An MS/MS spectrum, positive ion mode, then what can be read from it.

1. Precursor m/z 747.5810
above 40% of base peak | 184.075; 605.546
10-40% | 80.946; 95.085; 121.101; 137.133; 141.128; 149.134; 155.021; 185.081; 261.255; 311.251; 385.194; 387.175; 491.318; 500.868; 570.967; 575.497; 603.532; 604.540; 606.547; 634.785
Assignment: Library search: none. No confident formula. Low-mass fragments fit 137.133 C10H17+, 121.101 C9H13+, 95.085 C7H11+. Elutes at 8.1 min.

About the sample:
MS platform: maXis
Preparation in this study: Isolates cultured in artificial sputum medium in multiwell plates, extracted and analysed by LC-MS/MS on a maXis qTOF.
Sample metadata: run type: pooled QC
Title: CF Strains ASM Media
